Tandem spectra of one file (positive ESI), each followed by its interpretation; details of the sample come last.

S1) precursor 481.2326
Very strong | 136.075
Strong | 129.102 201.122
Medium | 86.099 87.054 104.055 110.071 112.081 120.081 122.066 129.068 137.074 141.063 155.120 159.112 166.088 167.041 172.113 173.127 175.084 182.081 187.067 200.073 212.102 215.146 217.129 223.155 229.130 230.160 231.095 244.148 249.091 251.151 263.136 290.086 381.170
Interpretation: By mass alone: 136.075 C8H10NO+, 129.102 C6H13N2O+, 120.081 C8H10N+, 110.071 C5H8N3+. Possible markers: 136.075 (tyrosine immonium), 120.081 (phenylalanine immonium), 110.071 (histidine immonium). Retention time: 2.9 min.

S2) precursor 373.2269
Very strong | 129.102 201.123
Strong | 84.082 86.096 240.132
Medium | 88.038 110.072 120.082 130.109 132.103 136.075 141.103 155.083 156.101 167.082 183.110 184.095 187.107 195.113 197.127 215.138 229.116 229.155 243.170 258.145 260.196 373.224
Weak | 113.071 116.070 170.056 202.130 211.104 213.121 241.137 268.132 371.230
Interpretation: By mass alone: 136.075 C8H10NO+, 129.102 C6H13N2O+, 86.096 C5H12N+. Possible markers: 86.096 (leucine or isoleucine immonium). Retention time: 3.0 min.

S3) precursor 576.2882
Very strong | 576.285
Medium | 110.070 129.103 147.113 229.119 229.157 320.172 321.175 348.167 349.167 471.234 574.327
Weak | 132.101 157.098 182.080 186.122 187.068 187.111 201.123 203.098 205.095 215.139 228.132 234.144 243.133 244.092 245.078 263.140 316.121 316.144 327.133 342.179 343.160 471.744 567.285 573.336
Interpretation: By mass alone: 147.113 C6H15N2O2+, 132.101 C6H14NO2+, 110.070 C5H8N3+. Possible markers: 110.070 (histidine immonium). Retention time: 3.0 min.

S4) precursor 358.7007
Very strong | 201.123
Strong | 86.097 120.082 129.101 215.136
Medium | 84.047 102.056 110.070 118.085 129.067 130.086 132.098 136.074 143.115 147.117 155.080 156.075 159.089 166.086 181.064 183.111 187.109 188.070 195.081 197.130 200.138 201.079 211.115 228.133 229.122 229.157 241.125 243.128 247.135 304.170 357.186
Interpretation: By mass alone: 147.117 C11H15+, 130.086 C6H12NO2+, 110.070 C5H8N3+. Possible markers: 110.070 (histidine immonium). Retention time: 3.0 min.

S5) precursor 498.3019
Very strong | 498.304 [C22H40N7O6+ (precursor)]
Strong | 129.101 187.106 268.138 399.233 [C17H31N6O5+ loss of C5H9NO]
Medium | 86.097 [C5H12N+] 110.073 112.086 113.071 [C5H9N2O+] 115.087 [C5H11N2O+] 120.080 [C8H10N+] 129.066 [C5H9N2O2+] 132.102 [C6H14NO2+] 155.082 [C7H11N2O2+] 181.096 [C9H13N2O2+] 183.146 185.164 [C10H21N2O+] 188.112 195.076 [C9H11N2O3+] 200.096 209.093 [C13H11N3+•] 212.104 [C11H16O4+•] 213.085 [C7H11N5O3+•] 226.119 [C10H16N3O3+] 231.167 240.144 [C9H22NO6+] 243.135 [C12H15N6+] 251.113 [C11H15N4O3+] 253.093 [C10H13N4O4+] 256.128 [C11H18N3O4+] 269.133 273.152 [C6H21N6O6+] 286.152 [C13H22N2O5+•] 336.203 [C16H26N5O3+] 364.194 [C12H26N7O6+] 400.240
Interpretation: C22H40N7O6+; most likely C22H39N7O6 as [M+H]+. No structure assigned. This scan alone may not settle the call. Retention time: 3.0 min.
Ranked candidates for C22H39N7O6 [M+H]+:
- CC(C)CC(NC(=O)C(CCCNC(=N)N)NC(=O)C1CCC(=O)N1)C(=O)NC(C(=O)O)C(C)C (in silico): 0.11
- CCC(C)C(NC(=O)C(CCCNC(=N)N)NC(=O)C1CCC(=O)N1)C(=O)NC(C(=O)O)C(C)C (in silico): 0.04
- something else: 0.85

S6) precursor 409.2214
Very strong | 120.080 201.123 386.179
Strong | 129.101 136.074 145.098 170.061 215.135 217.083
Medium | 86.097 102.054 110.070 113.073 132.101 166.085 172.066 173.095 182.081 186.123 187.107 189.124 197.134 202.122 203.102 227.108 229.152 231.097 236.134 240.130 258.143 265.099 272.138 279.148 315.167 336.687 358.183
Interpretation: By mass alone: 120.080 C8H10N+. Possible markers: 120.080 (phenylalanine immonium). Retention time: 3.0 min.

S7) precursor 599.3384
Very strong | 284.122 [C10H16N6O4+•] 397.204 [C13H29N6O8+] 599.338 [C27H47N6O9+ (precursor)]
Strong | 129.103 155.082 [C7H11N2O2+] 183.149 [C10H19N2O+] 197.127 [C10H17N2O2+] 201.124 [C9H17N2O3+] 203.139 [C9H19N2O3+] 229.152 243.139 300.155 [C13H22N3O5+] 369.214 [C19H31NO6+•] 398.212 [C15H32N3O9+] 486.254 [C21H36N5O8+]
Medium | 86.096 [C5H12N+] 116.070 [C5H10NO2+] 120.080 [C8H10N+] 126.056 159.075 187.110 211.148 [C16H19+] 213.083 [C4H13N4O6+] 215.137 223.102 [C6H15N4O5+] 229.116 [C8H15N5O3+•] 240.098 [C10H14N3O4+] 268.134 268.165 [C13H22N3O3+] 285.128 314.183 [C15H26N2O5+•] 324.143 [C16H22NO6+] 379.209 [C17H27N6O4+] 440.240 482.303 510.292 [C24H40N5O7+ loss of C3H7NO2]
Interpretation: C27H47N6O9+; most likely C27H46N6O9 as [M+H]+. No structure assigned. Retention time: 3.0 min.

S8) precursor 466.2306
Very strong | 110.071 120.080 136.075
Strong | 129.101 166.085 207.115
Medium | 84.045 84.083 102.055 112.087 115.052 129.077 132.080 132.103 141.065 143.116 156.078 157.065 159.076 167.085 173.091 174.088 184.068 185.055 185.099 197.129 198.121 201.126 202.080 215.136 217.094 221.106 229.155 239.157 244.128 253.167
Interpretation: By mass alone: 173.091 C7H13N2O3+, 159.076 C6H11N2O3+, 120.080 C8H10N+, 112.087 C5H10N3+, 110.071 C5H8N3+, 102.055 C4H8NO2+. Possible markers: 120.080 (phenylalanine immonium), 110.071 (histidine immonium). Retention time: 3.0 min.

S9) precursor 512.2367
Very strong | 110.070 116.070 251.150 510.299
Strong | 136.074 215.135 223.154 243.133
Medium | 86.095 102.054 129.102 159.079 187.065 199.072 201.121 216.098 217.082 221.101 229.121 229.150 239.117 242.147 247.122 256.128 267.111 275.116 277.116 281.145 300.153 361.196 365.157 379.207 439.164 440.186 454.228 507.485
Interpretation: By mass alone: 129.102 C6H13N2O+, 102.054 C4H8NO2+. Retention time: 3.0 min.

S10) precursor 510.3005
Very strong | 110.071 [C5H8N3+]
Strong | 116.071 [C5H10NO2+] 136.074 [C6H8N4+•] 223.155 [C11H19N4O+] 251.150 [C12H19N4O2+]
Medium | 98.024 [C4H4NO2+] 113.071 [C5H9N2O+] 120.079 127.084 129.103 [C6H13N2O+] 138.065 155.080 [C7H11N2O2+] 159.077 166.087 178.133 [C10H16N3+] 181.060 [C8H9N2O3+] 185.055 [C7H9N2O4+] 197.131 [C15H17+] 198.085 202.084 215.138 [C10H19N2O3+] 216.102 [C13H14NO2+] 217.079 240.137 [C16H18NO+] 242.148 243.135 [C12H15N6+] 247.129 252.146 [C11H18N5O2+] 267.109 [C11H15N4O4+] 268.110 268.167 269.125 [C11H17N4O4+] 275.122 [C11H19N2O6+] 279.102 361.194 379.211
Interpretation: C23H40N7O6+; most likely C23H39N7O6 as [M+H]+. No structure assigned. Retention time: 3.0 min.

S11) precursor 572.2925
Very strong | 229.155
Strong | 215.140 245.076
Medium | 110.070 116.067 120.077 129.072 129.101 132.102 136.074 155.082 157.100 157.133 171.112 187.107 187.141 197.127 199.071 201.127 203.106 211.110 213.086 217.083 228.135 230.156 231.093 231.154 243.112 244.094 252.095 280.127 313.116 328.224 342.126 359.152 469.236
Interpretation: By mass alone: 171.112 C8H15N2O2+, 155.082 C7H11N2O2+, 132.102 C6H14NO2+. Retention time: 3.0 min.

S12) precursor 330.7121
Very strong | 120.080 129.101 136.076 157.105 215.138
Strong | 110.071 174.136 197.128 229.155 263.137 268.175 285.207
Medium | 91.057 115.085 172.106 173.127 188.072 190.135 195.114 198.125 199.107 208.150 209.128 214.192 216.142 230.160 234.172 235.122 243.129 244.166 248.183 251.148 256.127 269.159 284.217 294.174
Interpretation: By mass alone: 120.080 C8H10N+, 110.071 C5H8N3+. Possible markers: 120.080 (phenylalanine immonium), 110.071 (histidine immonium). Retention time: 3.1 min.

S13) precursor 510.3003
Very strong | 110.071 [C5H8N3+] 223.155 [C11H19N4O+]
Strong | 116.071 [C5H10NO2+] 120.079 178.135 [C12H18O+•] 251.150 [C12H19N4O2+]
Medium | 83.061 [C4H7N2+] 86.096 [C5H12N+] 102.054 [C4H8NO2+] 129.066 [C5H9N2O2+] 129.101 [C6H13N2O+] 136.077 138.066 [C6H8N3O+] 185.055 [C7H9N2O4+] 185.090 194.091 [C9H12N3O2+] 195.076 [C9H11N2O3+] 197.127 201.122 [C9H17N2O3+] 202.082 [C7H12N3O4+] 205.098 [C11H13N2O2+] 217.080 224.160 229.150 230.077 231.078 231.096 [C9H15N2O5+] 239.116 [C13H13N5+•] 242.149 [C11H20N3O3+] 243.133 [C11H19N2O4+] 260.158 267.110 275.121 344.169 361.195 [C14H27N5O6+•] 510.304 [C23H40N7O6+ (precursor)]
Interpretation: C23H40N7O6+; most likely C23H39N7O6 as [M+H]+. No structure assigned. Retention time: 3.1 min.

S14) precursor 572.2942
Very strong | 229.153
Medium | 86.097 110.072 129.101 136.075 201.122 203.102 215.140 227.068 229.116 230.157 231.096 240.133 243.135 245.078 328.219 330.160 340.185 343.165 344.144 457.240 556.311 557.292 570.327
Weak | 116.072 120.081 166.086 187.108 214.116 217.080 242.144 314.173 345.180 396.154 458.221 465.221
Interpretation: By mass alone: 136.075 C8H10NO+, 86.097 C5H12N+. Retention time: 3.1 min.

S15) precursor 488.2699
Very strong | 201.125 [C12H15N3+•]
Strong | 129.103 [C6H13N2O+] 132.101 [C6H14NO2+] 183.113 [C9H15N2O2+] 197.128 [C10H17N2O2+] 215.135 242.149 [C11H20N3O3+] 243.132 [C9H17N5O3+•]
Medium | 84.081 [C5H10N+] 102.054 110.070 120.081 [C8H10N+] 129.065 [C5H9N2O2+] 130.107 136.074 [C6H8N4+•] 143.118 [C7H15N2O+] 147.075 159.076 [C6H11N2O3+] 173.125 181.060 [C8H9N2O3+] 185.089 195.074 203.063 212.097 217.078 225.122 [C11H17N2O3+] 229.117 [C8H15N5O3+•] 229.154 [C11H21N2O3+] 231.093 [C4H15N4O7+] 244.093 [C11H16O6+•] 244.131 245.184 246.144 [C10H20N3O4+] 259.091 [C8H13N5O5+•] 260.199 270.173
Interpretation: C21H38N5O8+; most likely C21H37N5O8 as [M+H]+. No structure assigned. This scan alone may not settle the call. Retention time: 3.1 min.

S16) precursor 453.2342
Very strong | 136.075 [C8H10NO+]
Strong | 173.128 [C8H17N2O2+]
Medium | 86.097 [C5H12N+] 110.070 [C5H8N3+] 119.052 120.080 [C8H10N+] 129.101 137.079 159.089 166.085 [C9H12NO2+] 174.133 181.108 [C8H13N4O+] 201.125 253.116
Weak | 84.082 95.060 140.081 140.118 157.061 167.083 168.094 182.113 209.103 210.106 212.102 212.138 215.139 230.119 231.120 235.111 [C17H15O+] 243.129 280.207 283.137 295.159 340.202 341.163
Interpretation: [M+H]+ of C21H32N4O7; a weak lead is CC(C)CC(NC(=O)C(N)CO)C(=O)NC(Cc1ccc(O)cc1)C(=O)NC(C)C(=O)O or something close to it. Likely class: Polypeptides. Retention time: 3.1 min.
Ranked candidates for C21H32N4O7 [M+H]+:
- CC(C)CC(NC(=O)C(N)CO)C(=O)NC(Cc1ccc(O)cc1)C(=O)NC(C)C(=O)O: 0.16
- CCC(C)C(NC(=O)C(N)CO)C(=O)NC(Cc1ccc(O)cc1)C(=O)NC(C)C(=O)O (in silico): 0.04
- something else: 0.80

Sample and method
Source: Homo sapiens
MS platform: maXis
Study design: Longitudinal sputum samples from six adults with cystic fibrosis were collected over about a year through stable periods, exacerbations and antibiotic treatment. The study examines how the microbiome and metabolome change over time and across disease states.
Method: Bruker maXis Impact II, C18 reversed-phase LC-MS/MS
Material: sputum
Extract: ethyl acetate and methanol
Clinical group: cystic fibrosis
Project: Longitudinal CF Sputum Samples
Repository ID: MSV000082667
